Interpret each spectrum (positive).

{"spectrum_id": "S1", "precursor": 868.4045, "mz": [70.066, 86.097, 98.060, 102.055, 126.055, 195.113, 199.108, 216.098, 227.102, 278.113, 296.124, 296.161, 324.155, 393.176, 409.245, 437.240, 522.219, 670.339], "intensity": [100, 13, 8, 11, 10, 33, 18, 8, 44, 18, 33, 25, 67, 9, 12, 9, 12, 15], "ann": ["C4H8N+", "C5H12N+", "C5H8NO+", "C4H8NO2+", "C6H8NO2+", "C10H15N2O2+", "C9H15N2O3+", "C8H14N3O4+", "C10H15N2O4+", "C13H16N3O4+", "C13H18N3O5+", "C14H22N3O4+", "", "C17H29O10+", "", "", "", ""]}
Ion C37H58N9O15+, likely [M+H]+ of C37H57N9O15; structure open. Likely class: Polypeptides. Collision energy 35.

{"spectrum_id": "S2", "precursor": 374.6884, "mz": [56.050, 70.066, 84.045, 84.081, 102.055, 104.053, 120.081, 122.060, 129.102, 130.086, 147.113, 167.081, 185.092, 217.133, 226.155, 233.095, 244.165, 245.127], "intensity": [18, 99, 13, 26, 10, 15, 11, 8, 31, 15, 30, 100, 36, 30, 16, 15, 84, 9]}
Small ions: 167.081 C8H11N2O2+, 147.113 C6H15N2O2+, 130.086 C6H12NO2+, 129.102 C6H13N2O+, 122.060 C7H8NO+, 120.081 C8H10N+, 102.055 C4H8NO2+, 84.081 C5H10N+, 84.045 C4H6NO+. Commonly read as 84.081 (lysine or pipecolate immonium), though other structures fit. Collision energy 35.

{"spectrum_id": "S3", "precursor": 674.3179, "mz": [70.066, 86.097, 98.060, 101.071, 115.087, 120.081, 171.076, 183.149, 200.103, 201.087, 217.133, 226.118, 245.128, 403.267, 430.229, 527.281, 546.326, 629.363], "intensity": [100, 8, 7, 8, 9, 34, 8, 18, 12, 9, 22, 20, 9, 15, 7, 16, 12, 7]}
Small ions: 171.076 C7H11N2O3+, 120.081 C8H10N+, 115.087 C5H11N2O+, 101.071 C4H9N2O+, 98.060 C5H8NO+, 86.097 C5H12N+. Commonly read as 120.081 (phenylalanine immonium), though other structures fit. Collision energy 35.

{"spectrum_id": "S4", "precursor": 513.3031, "mz": [70.066, 72.081, 84.081, 86.097, 110.072, 120.081, 127.087, 129.102, 141.102, 155.081, 156.076, 158.092, 169.097, 169.133, 186.087, 226.118, 229.155, 254.149], "intensity": [100, 23, 10, 32, 16, 6, 42, 9, 7, 45, 7, 8, 7, 11, 9, 11, 26, 8], "ann": ["C4H8N+", "C4H10N+", "C5H10N+", "C5H12N+", "C5H8N3+", "C8H10N+", "C6H11N2O+", "C6H13N2O+", "C7H13N2O+", "C7H11N2O2+", "C6H10N3O2+", "C6H12N3O2+", "C8H13N2O2+", "C9H17N2O+", "C7H12N3O3+", "C10H16N3O3+", "C11H21N2O3+", ""]}
Ion formula probably C23H41N6O7+. This spectrum alone may not be enough to confirm it. Collision energy 35.

{"spectrum_id": "S5", "precursor": 750.4143, "mz": [70.066, 84.081, 127.087, 129.102, 155.081, 169.133, 181.133, 212.103, 215.139, 217.134, 226.118, 244.165, 254.150, 272.160, 283.141, 337.187, 451.266, 479.261], "intensity": [100, 10, 44, 12, 53, 23, 12, 10, 22, 10, 15, 24, 10, 16, 11, 12, 11, 16], "ann": ["C4H8N+", "C5H10N+", "C6H11N2O+", "C6H13N2O+", "C7H11N2O2+", "C9H17N2O+", "C10H17N2O+", "C9H14N3O3+", "C10H19N2O3+", "C13H17N2O+", "C10H16N3O3+", "C11H22N3O3+", "C12H20N3O3+", "C12H22N3O4+", "C12H19N4O4+", "", "", ""]}
Ion C34H56N9O10+, likely [M+H]+ of C34H55N9O10; structure open. Collision energy 35.
Structure candidates for C34H55N9O10 [M+H]+, most likely first: CC(NC(=O)C1CCCN1C(=O)CN)C(=O)NCC(=O)N1CCCC1C(=O)NC(C(=O)NCC(=O)N1CCCC1C(=O)NC(C(=O)O)C(C)C)C(C)C (in silico), p=0.21; something else, p=0.79

{"spectrum_id": "S6", "precursor": 664.3276, "mz": [70.066, 84.081, 86.061, 86.097, 129.102, 183.149, 211.105, 307.174, 308.158, 390.211, 391.195, 395.153, 418.205, 419.189, 436.216, 519.253, 565.258, 664.326], "intensity": [26, 7, 6, 10, 6, 6, 8, 6, 27, 40, 22, 6, 10, 11, 78, 30, 100, 88], "ann": ["C4H8N+", "C5H10N+", "C4H8NO+", "C5H12N+", "C6H13N2O+", "C10H19N2O+", "C8H16N2NaO3+", "", "", "", "", "C12H23N6O9+", "", "", "", "C22H36N6NaO7+", "C23H38N6NaO9+ (C5H9NO lost)", "precursor"]}
Ion C28H47N7NaO10+, likely [M+Na]+ of C28H47N7O10; structure open. Collision energy 35.

{"spectrum_id": "S7", "precursor": 748.3699, "mz": [70.066, 84.081, 116.071, 120.081, 129.102, 130.086, 147.113, 167.081, 185.092, 217.133, 226.155, 233.095, 244.165, 245.128, 261.090, 358.143, 391.233, 488.286], "intensity": [100, 21, 7, 7, 25, 12, 30, 16, 25, 38, 19, 26, 89, 13, 23, 6, 6, 15], "ann": ["C4H8N+", "C5H10N+", "C5H10NO2+", "C8H10N+", "C6H13N2O+", "C6H12NO2+", "C6H15N2O2+", "C8H11N2O2+", "C8H13N2O3+", "C13H17N2O+", "C11H20N3O2+", "C9H17N2O3S+", "C11H22N3O3+", "C14H17N2O2+", "C10H17N2O4S+", "", "", ""]}
Likely CSCCC(NC(=O)C(N)CCC(=O)O)C(=O)N1CCCC1C(=O)NC(Cc1ccccc1)C(=O)N1CCCC1C(=O)NC(CCCCN)C(=O)O or a close isomer (C35H53N7O9S, [M+H]+). Likely class: Polypeptides. Collision energy 35.
Structure candidates for C35H53N7O9S [M+H]+, most likely first: CSCCC(NC(=O)C(N)CCC(=O)O)C(=O)N1CCCC1C(=O)NC(Cc1ccccc1)C(=O)N1CCCC1C(=O)NC(CCCCN)C(=O)O, p=0.78; something else, p=0.22

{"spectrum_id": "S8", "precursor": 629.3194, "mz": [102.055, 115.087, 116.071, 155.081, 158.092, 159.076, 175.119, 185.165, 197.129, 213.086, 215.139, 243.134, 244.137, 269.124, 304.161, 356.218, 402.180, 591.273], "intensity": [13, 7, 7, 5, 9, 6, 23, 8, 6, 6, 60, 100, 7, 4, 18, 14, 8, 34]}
Small ions: 159.076 C6H11N2O3+, 158.092 C6H12N3O2+, 116.071 C5H10NO2+, 115.087 C5H11N2O+, 102.055 C4H8NO2+. Collision energy 35.
